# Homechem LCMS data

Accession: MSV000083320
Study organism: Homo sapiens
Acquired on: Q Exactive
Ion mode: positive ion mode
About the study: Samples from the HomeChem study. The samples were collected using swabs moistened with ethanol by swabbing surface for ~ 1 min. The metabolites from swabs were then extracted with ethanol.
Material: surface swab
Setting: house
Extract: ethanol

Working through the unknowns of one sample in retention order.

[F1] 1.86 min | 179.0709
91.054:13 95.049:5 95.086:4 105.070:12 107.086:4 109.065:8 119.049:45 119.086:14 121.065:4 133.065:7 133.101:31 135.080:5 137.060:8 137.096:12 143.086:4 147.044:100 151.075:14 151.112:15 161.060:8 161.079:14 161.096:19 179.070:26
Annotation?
Fragments: 147.044 C9H7O2+, 119.049 C8H7O+. Tentatively Methyl 4-hydroxycinnamate, COC(=O)C=Cc1ccc(O)cc1 or a related isomer (C10H10O3, [M+H]+).
Structure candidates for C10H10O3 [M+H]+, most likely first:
Methyl 4-hydroxycinnamate, COC(=O)C=Cc1ccc(O)cc1, p=0.34
Coniferyl aldehyde, COc1cc(C=CC=O)ccc1O, p=0.07
other, p=0.59

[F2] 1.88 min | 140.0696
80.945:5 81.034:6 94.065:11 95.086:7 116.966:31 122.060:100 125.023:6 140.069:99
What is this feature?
Precursor loses H2O to 122.060. Small ions: 122.060 C7H8NO+, 94.065 C6H8N+, 81.034 C5H5O+.

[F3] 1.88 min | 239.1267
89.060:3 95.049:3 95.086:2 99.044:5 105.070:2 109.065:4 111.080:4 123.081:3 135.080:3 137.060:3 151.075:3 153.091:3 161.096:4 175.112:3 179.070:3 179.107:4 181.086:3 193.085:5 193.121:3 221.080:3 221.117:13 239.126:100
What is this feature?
Tentative composition C11H20NaO4+. A better scan would help confirm this.

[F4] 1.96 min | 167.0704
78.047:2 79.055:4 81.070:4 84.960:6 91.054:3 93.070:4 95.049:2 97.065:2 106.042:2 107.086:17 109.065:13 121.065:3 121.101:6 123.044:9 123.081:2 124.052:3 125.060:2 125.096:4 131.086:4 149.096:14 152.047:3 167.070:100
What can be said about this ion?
Fragment formulas: 123.044 C7H7O2+, 109.065 C7H9O+, 93.070 C7H9+. C9H11O3+; most likely C9H10O3 as [M+H]+. No structure assigned.

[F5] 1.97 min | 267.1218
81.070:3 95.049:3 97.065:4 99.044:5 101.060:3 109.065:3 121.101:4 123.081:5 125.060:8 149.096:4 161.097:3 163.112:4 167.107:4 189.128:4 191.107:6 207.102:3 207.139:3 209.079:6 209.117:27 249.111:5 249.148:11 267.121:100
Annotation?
Fragments: 209.117 C12H17O3+, 191.107 C12H15O2+, 125.060 C7H9O2+. C12H20NaO5+; most likely C12H20O5 as [M+Na]+. No structure assigned.

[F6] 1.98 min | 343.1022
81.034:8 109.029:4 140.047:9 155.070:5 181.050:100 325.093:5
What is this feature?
Tentatively COc1cc(C(=O)OCC2OC(O)C(O)C(O)C2O)cc(OC)c1O or a related isomer (C15H20O10, [M+H-H2O]+).
Structure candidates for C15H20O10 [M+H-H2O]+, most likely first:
COc1cc(C(=O)OCC2OC(O)C(O)C(O)C2O)cc(OC)c1O, p=0.59
Benzoic acid + 1O, 2MeO, O-Hex, COc1cc(C(=O)OC2OC(CO)C(O)C(O)C2O)cc(OC)c1O, p=0.05
other, p=0.36

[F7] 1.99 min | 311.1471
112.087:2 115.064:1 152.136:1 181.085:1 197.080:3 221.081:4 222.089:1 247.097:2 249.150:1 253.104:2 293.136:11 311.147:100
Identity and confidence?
Main product ions: 293.136 C14H22NaO5+, 181.085 C10H13O3+. Tentative composition C14H24NaO6+.

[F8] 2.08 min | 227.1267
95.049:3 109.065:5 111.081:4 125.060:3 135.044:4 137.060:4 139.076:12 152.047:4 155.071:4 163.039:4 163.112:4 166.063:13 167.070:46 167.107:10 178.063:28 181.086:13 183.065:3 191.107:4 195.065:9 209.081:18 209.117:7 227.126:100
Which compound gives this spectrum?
Tentative composition C10H20NaO4+. The call may need more than this one scan.

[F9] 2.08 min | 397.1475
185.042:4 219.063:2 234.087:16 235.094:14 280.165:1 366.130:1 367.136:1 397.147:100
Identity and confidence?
Fragments: 235.094 C11H16NaO4+, 219.063 C10H12NaO4+, 185.042 C6H10NaO5+. Tentatively Dihydrosyringin, COc1cc(CCCO)cc(OC)c1OC1OC(CO)C(O)C(O)C1O or a related isomer (C17H26O9, [M+Na]+). Class: Organooxygen compounds.
Structure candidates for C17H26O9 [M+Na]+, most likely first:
Dihydrosyringin, COc1cc(CCCO)cc(OC)c1OC1OC(CO)C(O)C(O)C1O, p=0.54
other, p=0.46

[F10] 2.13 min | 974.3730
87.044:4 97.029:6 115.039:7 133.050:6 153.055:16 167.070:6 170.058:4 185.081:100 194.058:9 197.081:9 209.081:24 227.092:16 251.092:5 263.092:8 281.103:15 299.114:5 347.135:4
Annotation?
Assigned ions: 281.103 C14H17O6+, 227.092 C11H15O5+, 209.081 C11H13O4+, 197.081 C10H13O4+, 185.081 C9H13O4+, 153.055 C8H9O3+. Tentative composition C40H64NO26+.

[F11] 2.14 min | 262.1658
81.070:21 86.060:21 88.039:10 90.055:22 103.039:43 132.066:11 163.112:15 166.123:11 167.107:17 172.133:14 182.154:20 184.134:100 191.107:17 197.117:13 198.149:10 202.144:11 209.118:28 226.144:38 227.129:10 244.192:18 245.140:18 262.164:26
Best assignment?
Assigned ions: 226.144 C12H20NO3+, 209.118 C12H17O3+, 184.134 C10H18NO2+, 103.039 C4H7O3+, 90.055 C3H8NO2+, 81.070 C6H9+. C12H24NO5+; most likely C12H23NO5 as [M+H]+. No structure assigned.

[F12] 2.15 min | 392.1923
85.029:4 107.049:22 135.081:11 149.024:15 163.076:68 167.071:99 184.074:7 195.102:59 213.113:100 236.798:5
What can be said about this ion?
Main product ions: 213.113 C11H17O4+, 167.071 C9H11O3+. Tentatively Dihydrosyringin, COc1cc(CCCO)cc(OC)c1OC1OC(CO)C(O)C(O)C1O or a related isomer (C17H26O9, [M+NH4]+). Class: Organooxygen compounds.
Structure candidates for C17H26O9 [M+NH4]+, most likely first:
Dihydrosyringin, COc1cc(CCCO)cc(OC)c1OC1OC(CO)C(O)C(O)C1O, p=0.60
other, p=0.40

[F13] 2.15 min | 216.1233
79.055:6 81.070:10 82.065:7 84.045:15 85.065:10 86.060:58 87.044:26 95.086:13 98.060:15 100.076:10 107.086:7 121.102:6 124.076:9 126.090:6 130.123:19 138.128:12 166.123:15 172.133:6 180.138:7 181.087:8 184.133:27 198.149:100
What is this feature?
Fragment formulas: 95.086 C7H11+, 87.044 C4H7O2+, 81.070 C6H9+. Tentative composition C10H18NO4+.

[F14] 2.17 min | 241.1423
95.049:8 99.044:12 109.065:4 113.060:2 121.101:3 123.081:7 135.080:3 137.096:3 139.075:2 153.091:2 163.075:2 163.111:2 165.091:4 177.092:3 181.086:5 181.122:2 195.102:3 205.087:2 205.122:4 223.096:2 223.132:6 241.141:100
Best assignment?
Precursor loses H2O to 223.132, 2 H2O to 205.122. Small ions: 123.081 C8H11O+, 121.101 C9H13+, 109.065 C7H9O+, 99.044 C5H7O2+, 95.049 C6H7O+.

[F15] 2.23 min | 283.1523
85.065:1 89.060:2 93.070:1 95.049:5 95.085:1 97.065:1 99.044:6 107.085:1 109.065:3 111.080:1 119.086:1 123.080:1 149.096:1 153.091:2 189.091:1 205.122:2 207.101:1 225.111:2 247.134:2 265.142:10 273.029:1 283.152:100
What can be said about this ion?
Tentative composition C13H24NaO5+. A better scan would help confirm this.

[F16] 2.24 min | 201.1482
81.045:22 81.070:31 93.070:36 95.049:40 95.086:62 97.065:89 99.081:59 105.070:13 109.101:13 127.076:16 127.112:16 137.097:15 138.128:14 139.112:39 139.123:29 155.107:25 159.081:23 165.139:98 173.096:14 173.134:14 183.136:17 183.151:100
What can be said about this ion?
Main product ions: 97.065 C6H9O+, 95.086 C7H11+. C11H21O3+; most likely C11H20O3 as [M+H]+. No structure assigned.

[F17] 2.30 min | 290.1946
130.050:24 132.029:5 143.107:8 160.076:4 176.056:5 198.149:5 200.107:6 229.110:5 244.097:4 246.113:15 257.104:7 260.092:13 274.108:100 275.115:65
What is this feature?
Small ions: 130.050 C5H8NO3+.

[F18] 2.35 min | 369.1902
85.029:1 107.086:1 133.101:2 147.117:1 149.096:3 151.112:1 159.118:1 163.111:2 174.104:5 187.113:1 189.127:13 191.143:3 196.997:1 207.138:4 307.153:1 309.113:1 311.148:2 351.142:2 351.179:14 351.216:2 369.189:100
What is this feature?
Candidate ion formulas, none certain: C13H30N4O6P+, score 0.67; C17H30NaO7+, score 0.24. If right, neutral C13H29N4O6P, [M+H]+. Precursor loses H2O to 351.179, C6H12O6 to 189.127. Small ions: 151.112 C10H15O+, 149.096 C10H13O+, 147.117 C11H15+, 133.101 C10H13+, 107.086 C8H11+.

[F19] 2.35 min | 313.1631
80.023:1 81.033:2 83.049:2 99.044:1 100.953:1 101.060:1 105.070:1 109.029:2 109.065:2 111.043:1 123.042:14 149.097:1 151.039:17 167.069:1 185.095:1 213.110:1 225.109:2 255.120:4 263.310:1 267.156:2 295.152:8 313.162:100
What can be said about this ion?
C14H26NaO6+; most likely C14H26O6 as [M+Na]+. No structure assigned. A better scan would help confirm this.

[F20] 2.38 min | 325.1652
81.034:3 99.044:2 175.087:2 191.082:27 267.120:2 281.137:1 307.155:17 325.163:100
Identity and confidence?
Likely metal adduct ion.

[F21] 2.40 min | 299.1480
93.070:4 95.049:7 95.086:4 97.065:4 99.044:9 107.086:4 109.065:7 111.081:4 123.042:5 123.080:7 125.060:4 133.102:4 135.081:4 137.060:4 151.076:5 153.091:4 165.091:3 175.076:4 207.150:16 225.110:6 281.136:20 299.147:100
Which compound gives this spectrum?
Tentative composition C13H24NaO6+. A better scan would help confirm this.

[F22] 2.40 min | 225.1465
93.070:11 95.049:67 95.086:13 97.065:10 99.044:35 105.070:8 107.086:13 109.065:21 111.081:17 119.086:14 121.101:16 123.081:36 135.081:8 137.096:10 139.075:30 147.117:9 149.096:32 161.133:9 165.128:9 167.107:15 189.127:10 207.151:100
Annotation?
Small ions: 149.096 C10H13O+.
